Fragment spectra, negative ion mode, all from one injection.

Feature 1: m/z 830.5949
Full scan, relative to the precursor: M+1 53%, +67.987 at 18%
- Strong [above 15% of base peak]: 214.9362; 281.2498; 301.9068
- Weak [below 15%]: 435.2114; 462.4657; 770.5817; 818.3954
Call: Probably PC 36:2, C44H84NO8P, as [M+HCOO]-. Eluted at 1136 s. Collision energy 25.
Peak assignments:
- m/z 435.2114 C27H32O3P-
- m/z 281.2498 C18H33O2-

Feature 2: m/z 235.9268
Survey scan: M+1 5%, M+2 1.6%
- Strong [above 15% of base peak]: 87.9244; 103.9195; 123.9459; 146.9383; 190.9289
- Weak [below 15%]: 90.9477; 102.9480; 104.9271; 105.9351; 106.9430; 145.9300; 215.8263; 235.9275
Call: Reads as inorganic or metal-containing ion. Eluted at 1138 s. Collision energy 25.

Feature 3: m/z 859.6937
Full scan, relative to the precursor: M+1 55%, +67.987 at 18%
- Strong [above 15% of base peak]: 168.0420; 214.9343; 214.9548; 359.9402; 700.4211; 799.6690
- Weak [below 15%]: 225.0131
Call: Tentative composition C48H96N2O8P-. Eluted at 1136 s. Collision energy 25.

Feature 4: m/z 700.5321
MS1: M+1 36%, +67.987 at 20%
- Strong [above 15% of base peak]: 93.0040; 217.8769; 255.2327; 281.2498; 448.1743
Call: Tentative composition C39H75NO7P-. Likely class: Glycerophospholipids. Eluted at 1135 s. Collision energy 25.
Peak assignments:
- m/z 281.2498 C18H33O2-
Possible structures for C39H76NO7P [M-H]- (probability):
- CCCCCCCCC=CCCCCCCCC(=O)OC(COC(=O)CCCCCCCCCCCCCCC)COP(=O)(O)CCN: 8%
- something else: 92%

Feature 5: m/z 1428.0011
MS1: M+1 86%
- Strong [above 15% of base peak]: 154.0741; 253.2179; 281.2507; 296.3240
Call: Tentative composition C79H145O17P2-. Eluted at 1135 s. Collision energy 25.

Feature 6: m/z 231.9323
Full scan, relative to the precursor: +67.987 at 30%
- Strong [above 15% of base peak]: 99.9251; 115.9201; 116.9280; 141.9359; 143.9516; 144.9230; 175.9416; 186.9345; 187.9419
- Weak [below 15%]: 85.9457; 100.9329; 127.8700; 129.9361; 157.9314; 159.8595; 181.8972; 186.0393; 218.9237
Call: Reads as inorganic or metal-containing ion. Eluted at 1138 s. Collision energy 25.

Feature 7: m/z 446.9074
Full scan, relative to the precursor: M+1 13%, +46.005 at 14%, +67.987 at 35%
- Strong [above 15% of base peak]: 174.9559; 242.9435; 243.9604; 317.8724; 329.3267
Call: Reads as inorganic or metal-containing ion. Eluted at 1135 s. Collision energy 25.

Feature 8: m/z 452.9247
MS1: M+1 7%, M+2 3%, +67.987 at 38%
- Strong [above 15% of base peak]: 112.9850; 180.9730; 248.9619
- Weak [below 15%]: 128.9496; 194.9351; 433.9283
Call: Reads as inorganic or metal-containing ion. Eluted at 1136 s. Collision energy 25.

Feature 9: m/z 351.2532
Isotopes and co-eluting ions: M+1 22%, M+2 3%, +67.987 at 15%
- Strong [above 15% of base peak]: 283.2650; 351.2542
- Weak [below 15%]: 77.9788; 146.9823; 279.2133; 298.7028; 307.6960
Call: Tentative composition C19H36NaO4-. Another ion of the same compound would help confirm this. Eluted at 1135 s. Collision energy 25.
Peak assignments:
- m/z 351.2542 C19H36NaO4- precursor
- m/z 283.2650 C18H35O2- (loss of CHNaO2)

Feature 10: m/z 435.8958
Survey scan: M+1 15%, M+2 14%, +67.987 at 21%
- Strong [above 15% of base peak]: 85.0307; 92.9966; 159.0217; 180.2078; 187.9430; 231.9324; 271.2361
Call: Reads as inorganic or metal-containing ion. This scan alone may not settle the call. Eluted at 1135 s. Collision energy 25.

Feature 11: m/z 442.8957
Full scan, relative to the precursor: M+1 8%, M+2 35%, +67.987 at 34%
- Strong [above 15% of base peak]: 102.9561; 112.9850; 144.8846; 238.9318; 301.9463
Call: Reads as inorganic or metal-containing ion. Eluted at 1134 s. Collision energy 25.

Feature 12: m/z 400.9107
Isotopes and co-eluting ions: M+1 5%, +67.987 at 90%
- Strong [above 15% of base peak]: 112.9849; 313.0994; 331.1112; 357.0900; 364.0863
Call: Reads as inorganic or metal-containing ion. This scan alone may not settle the call. Eluted at 1136 s. Collision energy 25.

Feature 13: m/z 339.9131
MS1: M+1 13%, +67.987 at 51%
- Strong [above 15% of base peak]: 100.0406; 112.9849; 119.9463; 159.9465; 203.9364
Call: Reads as inorganic or metal-containing ion. Eluted at 1137 s. Collision energy 25.

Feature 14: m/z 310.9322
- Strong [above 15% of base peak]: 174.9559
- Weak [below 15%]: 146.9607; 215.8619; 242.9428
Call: Reads as inorganic or metal-containing ion. The spectrum may be mixed. Eluted at 1133 s. Collision energy 25.

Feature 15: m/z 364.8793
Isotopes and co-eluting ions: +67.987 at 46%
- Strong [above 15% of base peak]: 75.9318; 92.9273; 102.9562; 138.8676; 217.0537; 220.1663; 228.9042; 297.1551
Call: Reads as inorganic or metal-containing ion. This scan alone may not settle the call. Eluted at 1137 s. Collision energy 25.

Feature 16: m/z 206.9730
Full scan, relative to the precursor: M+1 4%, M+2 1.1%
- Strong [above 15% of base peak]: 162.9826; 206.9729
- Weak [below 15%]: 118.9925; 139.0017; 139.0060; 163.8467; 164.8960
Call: Reads as inorganic or metal-containing ion. Eluted at 1138 s. Collision energy 25.

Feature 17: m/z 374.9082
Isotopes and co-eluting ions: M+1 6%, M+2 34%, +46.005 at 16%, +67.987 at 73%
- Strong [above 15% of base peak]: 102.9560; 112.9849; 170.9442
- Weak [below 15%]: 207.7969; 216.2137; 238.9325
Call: Likely salt cluster ion: C5H5O10ClNa5-. Eluted at 1138 s. Collision energy 25.

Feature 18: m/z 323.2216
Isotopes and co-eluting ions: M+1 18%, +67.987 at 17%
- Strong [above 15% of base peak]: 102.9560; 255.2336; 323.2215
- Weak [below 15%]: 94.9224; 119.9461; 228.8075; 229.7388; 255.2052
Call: Tentative composition C17H32NaO4-. Another ion of the same compound would help confirm this. Eluted at 1133 s. Collision energy 25.
Peak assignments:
- m/z 323.2215 C17H32NaO4- precursor
- m/z 255.2336 C16H31O2- (loss of CHNaO2)

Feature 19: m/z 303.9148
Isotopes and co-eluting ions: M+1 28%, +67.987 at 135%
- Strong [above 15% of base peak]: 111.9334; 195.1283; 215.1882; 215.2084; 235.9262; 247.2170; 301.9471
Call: Reads as inorganic or metal-containing ion. This scan alone may not settle the call. Eluted at 1137 s. Collision energy 25.

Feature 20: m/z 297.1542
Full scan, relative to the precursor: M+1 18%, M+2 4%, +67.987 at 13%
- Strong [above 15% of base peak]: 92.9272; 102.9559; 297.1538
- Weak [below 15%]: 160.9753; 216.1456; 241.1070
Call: Reads as inorganic or metal-containing ion. Eluted at 1137 s. Collision energy 25.

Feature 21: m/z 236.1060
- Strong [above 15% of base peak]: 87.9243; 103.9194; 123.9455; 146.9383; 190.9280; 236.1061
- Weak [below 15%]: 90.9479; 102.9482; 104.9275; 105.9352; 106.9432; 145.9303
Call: Reads as inorganic or metal-containing ion. The spectrum may be mixed. Eluted at 1135 s. Collision energy 25.

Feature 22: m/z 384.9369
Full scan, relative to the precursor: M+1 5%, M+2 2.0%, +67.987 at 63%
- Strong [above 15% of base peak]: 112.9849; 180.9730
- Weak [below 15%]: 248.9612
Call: Likely salt cluster ion: C6O6F9Na2-. Eluted at 1135 s. Collision energy 25.

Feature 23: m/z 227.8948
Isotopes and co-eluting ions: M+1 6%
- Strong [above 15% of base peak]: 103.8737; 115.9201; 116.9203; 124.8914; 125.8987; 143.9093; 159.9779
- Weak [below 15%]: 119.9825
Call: Reads as inorganic or metal-containing ion. Eluted at 1136 s. Collision energy 25.

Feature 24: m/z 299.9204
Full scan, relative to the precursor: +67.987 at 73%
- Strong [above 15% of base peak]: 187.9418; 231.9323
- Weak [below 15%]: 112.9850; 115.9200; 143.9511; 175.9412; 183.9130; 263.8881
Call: Reads as inorganic or metal-containing ion. Eluted at 1138 s. Collision energy 25.

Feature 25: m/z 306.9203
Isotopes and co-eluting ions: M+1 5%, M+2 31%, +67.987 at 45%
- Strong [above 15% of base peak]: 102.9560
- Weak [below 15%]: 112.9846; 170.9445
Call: Reads as inorganic or metal-containing ion. Eluted at 1135 s. Collision energy 25.

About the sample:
Organism or sample type: Homo sapiens
Mass spectrometer: ABI Sciex 6600 TripleTOF
Study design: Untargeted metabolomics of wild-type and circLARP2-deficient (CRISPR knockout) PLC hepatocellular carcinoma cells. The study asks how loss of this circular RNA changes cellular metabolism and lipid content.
Material: Cultured cells
Strain: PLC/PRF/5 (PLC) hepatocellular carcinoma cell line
Genotype: wild type
Run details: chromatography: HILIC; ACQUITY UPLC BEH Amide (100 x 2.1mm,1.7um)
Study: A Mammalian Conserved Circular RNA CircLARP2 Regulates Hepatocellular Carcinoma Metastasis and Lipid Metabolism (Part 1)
